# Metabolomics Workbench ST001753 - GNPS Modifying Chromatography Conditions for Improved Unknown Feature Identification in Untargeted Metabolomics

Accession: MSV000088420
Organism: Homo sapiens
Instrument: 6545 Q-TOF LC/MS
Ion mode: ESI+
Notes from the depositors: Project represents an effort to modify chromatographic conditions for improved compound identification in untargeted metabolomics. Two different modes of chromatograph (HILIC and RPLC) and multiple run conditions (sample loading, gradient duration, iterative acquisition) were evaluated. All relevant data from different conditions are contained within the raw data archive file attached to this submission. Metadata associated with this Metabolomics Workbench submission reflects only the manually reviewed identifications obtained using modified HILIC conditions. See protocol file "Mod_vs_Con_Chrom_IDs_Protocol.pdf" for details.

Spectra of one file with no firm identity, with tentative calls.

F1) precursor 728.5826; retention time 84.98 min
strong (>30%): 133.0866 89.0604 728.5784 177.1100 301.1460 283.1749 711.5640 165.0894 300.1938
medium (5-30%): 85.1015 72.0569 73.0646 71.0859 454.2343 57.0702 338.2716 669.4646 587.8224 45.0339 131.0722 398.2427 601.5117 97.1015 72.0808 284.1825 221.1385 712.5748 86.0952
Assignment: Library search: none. No formula scored well. Fragments with one fitting formula: 97.1015 C7H13+, 89.0604 C4H9O2+, 86.0952 C5H12N+, 85.1015 C6H13+, 72.0808 C4H10N+, 71.0859 C5H11+, 57.0702 C4H9+, 45.0339 C2H5O+.

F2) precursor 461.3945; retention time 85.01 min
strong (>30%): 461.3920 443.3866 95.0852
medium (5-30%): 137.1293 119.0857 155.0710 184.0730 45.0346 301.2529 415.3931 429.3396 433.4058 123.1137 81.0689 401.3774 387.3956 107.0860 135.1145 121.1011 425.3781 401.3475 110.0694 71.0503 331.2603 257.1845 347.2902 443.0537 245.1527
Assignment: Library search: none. No formula scored well. Precursor loses C2H2O3 to 387.3956. Fragments with one fitting formula: 121.1011 C9H13+, 119.0857 C9H11+, 107.0860 C8H11+, 95.0852 C7H11+, 71.0503 C4H7O+, 45.0346 C2H5O+.

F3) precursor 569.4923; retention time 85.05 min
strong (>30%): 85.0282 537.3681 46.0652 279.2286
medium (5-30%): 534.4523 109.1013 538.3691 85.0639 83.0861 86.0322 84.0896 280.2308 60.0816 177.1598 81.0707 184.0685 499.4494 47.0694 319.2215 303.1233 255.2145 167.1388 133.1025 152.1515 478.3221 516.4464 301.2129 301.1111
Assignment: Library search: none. No formula scored well. Precursor loses H2O + NH3 to 534.4523. Fragments with one fitting formula: 109.1013 C8H13+, 85.0282 C4H5O2+, 83.0861 C6H11+, 81.0707 C6H9+, 60.0816 C3H10N+, 46.0652 C2H8N+.

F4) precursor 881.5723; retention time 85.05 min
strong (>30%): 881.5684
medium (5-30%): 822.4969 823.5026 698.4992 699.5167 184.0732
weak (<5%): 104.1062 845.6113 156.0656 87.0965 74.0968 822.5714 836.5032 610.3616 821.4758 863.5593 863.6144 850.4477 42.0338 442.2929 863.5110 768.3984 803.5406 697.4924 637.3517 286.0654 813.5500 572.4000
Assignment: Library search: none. No formula scored well. Precursor loses H2O to 863.5593, C3H9N to 822.4969. Fragments with one fitting formula: 104.1062 C5H14NO+, 74.0968 C4H12N+, 42.0338 C2H4N+.

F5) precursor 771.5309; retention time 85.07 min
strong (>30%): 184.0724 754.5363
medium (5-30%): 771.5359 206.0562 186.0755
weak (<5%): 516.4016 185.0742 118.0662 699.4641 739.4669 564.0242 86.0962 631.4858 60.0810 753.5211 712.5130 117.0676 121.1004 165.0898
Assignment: Ion formula probably C41H76N2O9P+.
Assigned peaks: 771.5359 C41H76N2O9P+ (precursor); 206.0562 C7H13NO4P+; 184.0724 C5H15NO4P+
Structure candidates for C41H75N2O9P [M+H]+, most likely first: CCCCCCCCCCCC=CC(O)C(COP(=O)([O-])OCC[N+](C)(C)C)NC(=O)CCCC=CCC1C(=O)CC(O)C1C=CC(O)CCCCC 8%; SM(d18:2(4E,14Z)/5-iso PGF2VI), CCCC=CCCCCCCCCC=CC(O)C(COP(=O)([O-])OCC[N+](C)(C)C)NC(=O)CC=CCC1C(O)CC(O)C1C=CC(O)CCCCC 3%; not listed 89%

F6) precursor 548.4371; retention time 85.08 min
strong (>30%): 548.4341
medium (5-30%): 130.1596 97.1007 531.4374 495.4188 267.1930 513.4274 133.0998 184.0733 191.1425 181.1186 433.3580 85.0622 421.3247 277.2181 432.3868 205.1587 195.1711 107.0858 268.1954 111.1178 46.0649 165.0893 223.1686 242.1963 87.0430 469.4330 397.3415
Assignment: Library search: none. No formula scored well. Fragments with one fitting formula: 130.1596 C8H20N+, 111.1178 C8H15+, 107.0858 C8H11+, 97.1007 C7H13+, 87.0430 C4H7O2+, 46.0649 C2H8N+.

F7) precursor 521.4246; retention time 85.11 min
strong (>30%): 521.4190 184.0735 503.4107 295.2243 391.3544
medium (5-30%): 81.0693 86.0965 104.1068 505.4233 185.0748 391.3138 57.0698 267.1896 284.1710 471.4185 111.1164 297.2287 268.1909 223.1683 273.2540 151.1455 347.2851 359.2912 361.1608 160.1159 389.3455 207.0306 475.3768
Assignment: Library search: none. No formula scored well. Precursor loses H2O to 503.4107. Fragments with one fitting formula: 111.1164 C8H15+, 104.1068 C5H14NO+, 86.0965 C5H12N+, 81.0693 C6H9+, 57.0698 C4H9+.

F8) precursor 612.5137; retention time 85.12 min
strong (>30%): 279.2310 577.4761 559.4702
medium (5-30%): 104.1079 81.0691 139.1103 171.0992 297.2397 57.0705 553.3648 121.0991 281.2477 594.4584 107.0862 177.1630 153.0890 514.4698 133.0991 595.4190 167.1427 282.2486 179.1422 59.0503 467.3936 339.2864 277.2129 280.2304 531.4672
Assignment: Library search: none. No formula scored well. Precursor loses H2O + NH3 to 577.4761. Fragments with one fitting formula: 107.0862 C8H11+, 104.1079 C5H14NO+, 57.0705 C4H9+.

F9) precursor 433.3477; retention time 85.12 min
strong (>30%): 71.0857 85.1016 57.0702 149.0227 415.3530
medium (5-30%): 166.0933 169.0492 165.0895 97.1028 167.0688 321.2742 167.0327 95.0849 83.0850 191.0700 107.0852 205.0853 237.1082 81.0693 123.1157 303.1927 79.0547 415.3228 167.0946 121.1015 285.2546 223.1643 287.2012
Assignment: Tentatively Phylloquinone, CC(=CCC1=C(C)C(=O)c2ccccc2C1=O)CCCC(C)CCCC(C)CCCC(C)C or a related isomer (C31H46O2, [M+H-H2O]+).

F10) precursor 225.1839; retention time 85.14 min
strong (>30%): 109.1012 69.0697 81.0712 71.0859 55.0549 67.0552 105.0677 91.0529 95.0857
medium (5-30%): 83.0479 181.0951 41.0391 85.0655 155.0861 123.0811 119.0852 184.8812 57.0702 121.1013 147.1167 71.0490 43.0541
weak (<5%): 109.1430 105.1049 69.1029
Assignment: Ion formula probably C14H25O2+.
Assigned peaks: 147.1167 C11H15+; 123.0811 C8H11O+; 121.1013 C9H13+; 119.0852 C9H11+; 109.1012 C8H13+; 95.0857 C7H11+; 91.0529 C7H7+; 85.0655 C5H9O+; 83.0479 C5H7O+; 71.0859 C5H11+; 71.0490 C4H7O+; 69.0697 C5H9+; 67.0552 C5H7+; 57.0702 C4H9+; 55.0549 C4H7+; 43.0541 C3H7+; 41.0391 C3H5+

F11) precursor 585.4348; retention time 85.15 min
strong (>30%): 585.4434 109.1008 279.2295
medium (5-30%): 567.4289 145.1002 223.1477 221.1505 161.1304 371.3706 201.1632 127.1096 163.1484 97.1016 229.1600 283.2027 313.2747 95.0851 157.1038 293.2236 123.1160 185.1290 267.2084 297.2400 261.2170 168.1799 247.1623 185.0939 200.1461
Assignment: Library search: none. No formula scored well. Fragments with one fitting formula: 163.1484 C12H19+, 109.1008 C8H13+, 97.1016 C7H13+, 95.0851 C7H11+.

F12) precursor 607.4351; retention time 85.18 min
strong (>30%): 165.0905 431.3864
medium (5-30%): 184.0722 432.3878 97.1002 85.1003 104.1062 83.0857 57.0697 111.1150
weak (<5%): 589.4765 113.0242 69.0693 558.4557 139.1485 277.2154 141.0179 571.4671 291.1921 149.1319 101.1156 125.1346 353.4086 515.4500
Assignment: Tentatively CC(=O)Oc1cc(C)ccc1C(=O)Oc1c(C)c(C)c2c(c1C)CCC(C)(CCCC(C)CCCC(C)CCCC(C)C)O2 or a related isomer (C39H58O5, [M+H]+).
Assigned peaks: 431.3864 C29H51O2+; 184.0722 C9H12O4+•; 165.0905 C10H13O2+; 97.1002 C7H13+; 85.1003 C6H13+; 83.0857 C6H11+; 57.0697 C4H9+
Structure candidates for C39H58O5 [M+H]+, most likely first: CC(=O)Oc1cc(C)ccc1C(=O)Oc1c(C)c(C)c2c(c1C)CCC(C)(CCCC(C)CCCC(C)CCCC(C)C)O2 26%; COc1cc(C=CC(=O)Oc2c(C)c(C)c3c(c2C)CCC(C)(CCCC(C)CCCC(C)CCCC(C)C)O3)ccc1O 20%; not listed 54%

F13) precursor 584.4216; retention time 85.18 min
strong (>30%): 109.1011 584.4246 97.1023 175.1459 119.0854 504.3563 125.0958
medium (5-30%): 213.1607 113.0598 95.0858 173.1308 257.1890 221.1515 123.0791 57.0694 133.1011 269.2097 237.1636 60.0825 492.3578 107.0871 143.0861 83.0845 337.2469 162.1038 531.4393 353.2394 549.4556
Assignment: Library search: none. No formula scored well. Fragments with one fitting formula: 143.0861 C11H11+, 133.1011 C10H13+, 119.0854 C9H11+, 109.1011 C8H13+, 97.1023 C7H13+, 95.0858 C7H11+, 83.0845 C6H11+, 57.0694 C4H9+.

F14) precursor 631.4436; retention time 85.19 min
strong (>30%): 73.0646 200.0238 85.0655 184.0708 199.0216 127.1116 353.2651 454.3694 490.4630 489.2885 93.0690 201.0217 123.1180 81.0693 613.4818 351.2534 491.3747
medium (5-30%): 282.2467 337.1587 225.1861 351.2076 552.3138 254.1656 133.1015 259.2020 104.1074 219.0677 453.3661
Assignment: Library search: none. Candidate ion formulas, none certain: C35H59N4O6+, score 0.16. Fragments with one fitting formula: 133.1015 C10H13+, 104.1074 C5H14NO+, 85.0655 C5H9O+, 81.0693 C6H9+.

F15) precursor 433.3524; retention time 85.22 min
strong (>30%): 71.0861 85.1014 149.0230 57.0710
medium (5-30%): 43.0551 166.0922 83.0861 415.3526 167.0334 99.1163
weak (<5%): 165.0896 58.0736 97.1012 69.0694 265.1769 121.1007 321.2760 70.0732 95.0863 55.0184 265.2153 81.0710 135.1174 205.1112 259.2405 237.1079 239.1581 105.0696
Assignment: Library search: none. No formula scored well. Fragments with one fitting formula: 99.1163 C7H15+, 85.1014 C6H13+, 83.0861 C6H11+, 71.0861 C5H11+, 57.0710 C4H9+, 43.0551 C3H7+.

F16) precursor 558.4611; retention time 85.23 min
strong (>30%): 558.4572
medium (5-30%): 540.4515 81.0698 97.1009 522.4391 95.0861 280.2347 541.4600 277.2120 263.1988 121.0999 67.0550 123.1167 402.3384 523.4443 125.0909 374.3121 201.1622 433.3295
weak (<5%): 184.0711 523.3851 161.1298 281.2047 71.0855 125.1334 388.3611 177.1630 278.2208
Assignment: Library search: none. No formula scored well. Precursor loses H2O to 540.4515, 2 H2O to 522.4391. Fragments with one fitting formula: 125.1334 C9H17+, 123.1167 C9H15+, 97.1009 C7H13+, 95.0861 C7H11+, 81.0698 C6H9+, 71.0855 C5H11+, 67.0550 C5H7+.

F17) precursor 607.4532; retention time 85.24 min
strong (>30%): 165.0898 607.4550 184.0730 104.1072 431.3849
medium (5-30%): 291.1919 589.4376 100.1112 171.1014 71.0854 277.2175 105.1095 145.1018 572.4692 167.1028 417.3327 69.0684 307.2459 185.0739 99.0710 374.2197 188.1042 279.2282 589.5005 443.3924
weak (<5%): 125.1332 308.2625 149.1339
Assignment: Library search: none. No formula scored well. Fragments with one fitting formula: 145.1018 C11H13+, 104.1072 C5H14NO+, 100.1112 C6H14N+, 71.0854 C5H11+.

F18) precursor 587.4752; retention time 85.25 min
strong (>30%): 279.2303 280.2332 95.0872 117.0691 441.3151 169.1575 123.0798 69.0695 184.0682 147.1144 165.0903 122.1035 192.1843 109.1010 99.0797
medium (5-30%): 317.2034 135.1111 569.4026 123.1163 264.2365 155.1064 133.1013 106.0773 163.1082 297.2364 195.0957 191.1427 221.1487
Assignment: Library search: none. No formula scored well. Fragments with one fitting formula: 133.1013 C10H13+, 123.1163 C9H15+, 109.1010 C8H13+, 69.0695 C5H9+.

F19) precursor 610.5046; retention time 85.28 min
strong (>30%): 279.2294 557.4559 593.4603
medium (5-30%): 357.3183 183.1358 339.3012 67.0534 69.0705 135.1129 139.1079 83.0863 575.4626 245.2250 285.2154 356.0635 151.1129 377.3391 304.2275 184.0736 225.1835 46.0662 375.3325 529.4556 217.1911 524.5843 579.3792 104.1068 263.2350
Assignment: Ion formula probably C36H68NO6+.
Assigned peaks: 575.4626 C36H63O5+; 557.4559 C36H61O4+; 377.3391 C25H45O2+; 304.2275 C19H30NO2+; 279.2294 C18H31O2+; 263.2350 C18H31O+; 245.2250 C18H29+; 225.1835 C14H25O2+; 104.1068 C5H14NO+; 83.0863 C6H11+; 69.0705 C5H9+; 67.0534 C5H7+; 46.0662 C2H8N+
